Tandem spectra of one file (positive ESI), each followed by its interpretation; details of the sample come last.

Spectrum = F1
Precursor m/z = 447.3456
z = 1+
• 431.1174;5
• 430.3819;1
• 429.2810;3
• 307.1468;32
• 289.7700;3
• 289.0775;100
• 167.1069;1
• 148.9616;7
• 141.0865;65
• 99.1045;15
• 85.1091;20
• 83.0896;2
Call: Best ion formula, uncertain: C28H47O4+. A better scan would help confirm this. Much of the strong signal is not assigned to this ion. Elutes at 4976 s.

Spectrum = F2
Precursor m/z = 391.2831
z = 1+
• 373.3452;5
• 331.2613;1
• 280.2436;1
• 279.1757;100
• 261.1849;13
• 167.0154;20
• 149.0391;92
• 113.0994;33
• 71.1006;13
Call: Best ion formula, uncertain: C24H39O4+. Much of the strong signal is not assigned to this ion. Elutes at 4977 s.

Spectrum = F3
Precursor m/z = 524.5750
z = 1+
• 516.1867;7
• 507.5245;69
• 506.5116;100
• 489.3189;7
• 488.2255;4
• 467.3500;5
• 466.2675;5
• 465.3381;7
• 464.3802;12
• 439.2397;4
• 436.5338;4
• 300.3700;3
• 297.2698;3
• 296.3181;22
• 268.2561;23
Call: Best ion formula, uncertain: C35H74NO+. A better scan would help confirm this. Elutes at 4982 s.

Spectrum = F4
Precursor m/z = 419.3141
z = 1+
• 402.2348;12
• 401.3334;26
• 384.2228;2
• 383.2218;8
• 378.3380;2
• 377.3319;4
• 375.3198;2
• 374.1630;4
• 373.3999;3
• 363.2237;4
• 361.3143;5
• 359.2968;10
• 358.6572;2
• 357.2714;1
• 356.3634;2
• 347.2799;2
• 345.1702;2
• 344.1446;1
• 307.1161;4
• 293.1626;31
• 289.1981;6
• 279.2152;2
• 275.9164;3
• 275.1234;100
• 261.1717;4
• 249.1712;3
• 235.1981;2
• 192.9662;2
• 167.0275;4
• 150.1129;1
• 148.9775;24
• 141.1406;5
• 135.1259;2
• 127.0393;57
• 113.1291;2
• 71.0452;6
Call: Best ion formula, uncertain: C26H43O4+. A better scan would help confirm this. Much of the strong signal is not assigned to this ion. Elutes at 4986 s.

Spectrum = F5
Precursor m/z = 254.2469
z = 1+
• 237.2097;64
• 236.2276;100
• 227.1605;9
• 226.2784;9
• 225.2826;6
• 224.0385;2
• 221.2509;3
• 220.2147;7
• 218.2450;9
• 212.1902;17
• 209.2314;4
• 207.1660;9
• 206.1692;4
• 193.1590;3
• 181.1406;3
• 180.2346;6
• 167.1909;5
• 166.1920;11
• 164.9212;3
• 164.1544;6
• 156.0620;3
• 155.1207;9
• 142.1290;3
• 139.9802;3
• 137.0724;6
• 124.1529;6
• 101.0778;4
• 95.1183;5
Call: Best ion formula, uncertain: C16H32NO+. A better scan would help confirm this. Much of the strong signal is not assigned to this ion. Elutes at 4988 s.

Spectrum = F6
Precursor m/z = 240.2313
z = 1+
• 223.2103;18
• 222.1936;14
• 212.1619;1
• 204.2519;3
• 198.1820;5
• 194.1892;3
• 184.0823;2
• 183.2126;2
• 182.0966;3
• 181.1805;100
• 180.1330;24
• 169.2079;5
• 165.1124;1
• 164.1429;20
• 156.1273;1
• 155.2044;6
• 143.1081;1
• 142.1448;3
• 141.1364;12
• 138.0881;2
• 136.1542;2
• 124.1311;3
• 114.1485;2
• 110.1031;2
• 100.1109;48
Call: Best ion formula, uncertain: C15H30NO+. Much of the strong signal is not assigned to this ion. Elutes at 4996 s.

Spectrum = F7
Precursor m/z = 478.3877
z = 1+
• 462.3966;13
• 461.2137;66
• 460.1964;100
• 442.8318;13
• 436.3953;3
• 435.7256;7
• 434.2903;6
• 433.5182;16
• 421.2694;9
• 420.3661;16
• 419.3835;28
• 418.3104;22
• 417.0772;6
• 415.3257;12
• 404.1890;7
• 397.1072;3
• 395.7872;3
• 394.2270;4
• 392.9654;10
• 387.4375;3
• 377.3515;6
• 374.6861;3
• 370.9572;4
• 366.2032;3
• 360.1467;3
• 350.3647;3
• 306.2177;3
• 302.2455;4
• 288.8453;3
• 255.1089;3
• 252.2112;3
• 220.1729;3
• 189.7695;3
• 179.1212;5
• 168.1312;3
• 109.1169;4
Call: Best ion formula, uncertain: C29H52NO4+. Much of the strong signal is not assigned to this ion. Elutes at 4997 s.

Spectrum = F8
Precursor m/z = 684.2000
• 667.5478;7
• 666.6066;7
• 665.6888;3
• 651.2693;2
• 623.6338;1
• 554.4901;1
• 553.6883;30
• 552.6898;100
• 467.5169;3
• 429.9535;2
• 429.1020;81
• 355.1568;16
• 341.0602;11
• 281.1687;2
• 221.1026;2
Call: Reads as siloxane background ion. A better scan would help confirm this. Elutes at 4999 s.

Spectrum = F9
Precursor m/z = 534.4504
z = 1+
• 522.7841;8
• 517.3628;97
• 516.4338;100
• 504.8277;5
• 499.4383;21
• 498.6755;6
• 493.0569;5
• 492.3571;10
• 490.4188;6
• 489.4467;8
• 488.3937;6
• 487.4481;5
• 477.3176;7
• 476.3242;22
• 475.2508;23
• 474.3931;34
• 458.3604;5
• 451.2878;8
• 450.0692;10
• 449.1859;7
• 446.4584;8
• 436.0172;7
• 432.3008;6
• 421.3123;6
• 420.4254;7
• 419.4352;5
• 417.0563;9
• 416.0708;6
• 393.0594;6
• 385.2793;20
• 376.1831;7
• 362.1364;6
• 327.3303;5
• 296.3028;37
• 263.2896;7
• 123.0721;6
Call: Best ion formula, uncertain: C33H60NO4+. A better scan would help confirm this. Elutes at 5002 s.

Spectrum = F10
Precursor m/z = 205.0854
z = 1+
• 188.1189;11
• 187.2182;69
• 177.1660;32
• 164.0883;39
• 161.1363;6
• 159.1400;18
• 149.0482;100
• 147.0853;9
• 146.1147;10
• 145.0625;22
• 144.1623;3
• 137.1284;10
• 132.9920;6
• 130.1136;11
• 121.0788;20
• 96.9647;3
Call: Best ion formula, uncertain: C12H13O3+. A better scan would help confirm this. Much of the strong signal is not assigned to this ion. Elutes at 5003 s.

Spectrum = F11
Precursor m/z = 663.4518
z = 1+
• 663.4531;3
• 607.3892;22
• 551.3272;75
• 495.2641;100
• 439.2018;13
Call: [M+H]+ of C42H63O4P; probably Tris(2,4-di-tert-butylphenyl)phosphate, CC(C)(C)c1ccc(OP(=O)(Oc2ccc(C(C)(C)C)cc2C(C)(C)C)Oc2ccc(C(C)(C)C)cc2C(C)(C)C)c(C(C)(C)C)c1 or a near isomer. Elutes at 5003 s.
Assigned peaks: m/z 439.2018 C26H32O4P+; m/z 495.2641 C30H40O4P+; m/z 551.3272 C34H48O4P+; m/z 607.3892 C38H56O4P+ loss of C4H8; m/z 663.4531 C42H64O4P+ precursor
Ranked candidates for C42H63O4P [M+H]+: Tris(2,4-di-tert-butylphenyl)phosphate, CC(C)(C)c1ccc(OP(=O)(Oc2ccc(C(C)(C)C)cc2C(C)(C)C)Oc2ccc(C(C)(C)C)cc2C(C)(C)C)c(C(C)(C)C)c1, p=49%; tris(3,5-ditert-butylphenyl) phosphate, CC(C)(C)c1cc(OP(=O)(Oc2cc(C(C)(C)C)cc(C(C)(C)C)c2)Oc2cc(C(C)(C)C)cc(C(C)(C)C)c2)cc(C(C)(C)C)c1, p=4%; none of these, p=47%

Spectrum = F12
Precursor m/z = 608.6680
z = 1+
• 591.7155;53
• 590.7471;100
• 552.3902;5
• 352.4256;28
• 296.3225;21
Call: Best ion formula, uncertain: C41H86NO+. A better scan would help confirm this. Elutes at 5011 s.

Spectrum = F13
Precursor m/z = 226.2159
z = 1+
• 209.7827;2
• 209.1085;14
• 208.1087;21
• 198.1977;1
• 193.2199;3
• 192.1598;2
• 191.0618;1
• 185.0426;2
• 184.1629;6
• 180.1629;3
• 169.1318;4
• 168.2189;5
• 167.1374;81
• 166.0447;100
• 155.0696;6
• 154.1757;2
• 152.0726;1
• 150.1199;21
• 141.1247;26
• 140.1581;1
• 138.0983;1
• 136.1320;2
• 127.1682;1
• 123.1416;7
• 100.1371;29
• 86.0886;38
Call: Best ion formula, uncertain: C14H28NO+. A better scan would help confirm this. Much of the strong signal is not assigned to this ion. Elutes at 5017 s.

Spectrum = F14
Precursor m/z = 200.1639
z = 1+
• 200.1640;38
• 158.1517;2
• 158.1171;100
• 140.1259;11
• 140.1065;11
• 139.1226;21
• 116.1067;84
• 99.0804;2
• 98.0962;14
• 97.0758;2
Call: C11H22NO2+; most likely C11H21NO2 as [M+H]+. No structure assigned. Elutes at 5017 s.
Assigned peaks: m/z 98.0962 C6H12N+; m/z 116.1067 C6H14NO+ loss of C5H8O; m/z 140.1065 C8H14NO+ loss of C3H8O; m/z 158.1171 C8H16NO2+ loss of C3H6; m/z 200.1640 C11H22NO2+ precursor

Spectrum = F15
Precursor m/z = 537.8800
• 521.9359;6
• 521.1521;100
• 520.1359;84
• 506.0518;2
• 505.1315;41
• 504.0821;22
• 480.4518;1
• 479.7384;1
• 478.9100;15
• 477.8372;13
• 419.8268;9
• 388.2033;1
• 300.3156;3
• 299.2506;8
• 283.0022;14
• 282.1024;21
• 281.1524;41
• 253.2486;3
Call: Reads as inorganic or metal-containing ion. A better scan would help confirm this. Elutes at 5021 s.

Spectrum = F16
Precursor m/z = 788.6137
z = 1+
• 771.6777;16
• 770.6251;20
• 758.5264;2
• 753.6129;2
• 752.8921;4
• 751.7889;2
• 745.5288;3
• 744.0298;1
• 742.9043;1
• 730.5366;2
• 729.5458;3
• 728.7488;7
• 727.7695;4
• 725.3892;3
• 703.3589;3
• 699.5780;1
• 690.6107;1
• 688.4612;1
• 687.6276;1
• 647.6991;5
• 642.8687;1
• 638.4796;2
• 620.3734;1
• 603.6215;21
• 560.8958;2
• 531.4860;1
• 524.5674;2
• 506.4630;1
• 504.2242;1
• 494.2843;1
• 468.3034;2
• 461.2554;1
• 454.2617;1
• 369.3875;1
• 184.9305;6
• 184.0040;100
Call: Best ion formula, uncertain: C44H87NO8P+. Elutes at 5023 s.

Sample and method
Source: Homo sapiens
Acquired on: LTQ Orbitrap Velos
Preparation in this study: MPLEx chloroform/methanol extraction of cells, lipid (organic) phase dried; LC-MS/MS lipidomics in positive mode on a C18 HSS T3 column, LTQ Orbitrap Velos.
Material: primary lung fibroblasts
Treatment: mock infection (control)
Method: lipidomics LC-MS/MS, HSST3 column, positive mode
Time: 0 h
Project: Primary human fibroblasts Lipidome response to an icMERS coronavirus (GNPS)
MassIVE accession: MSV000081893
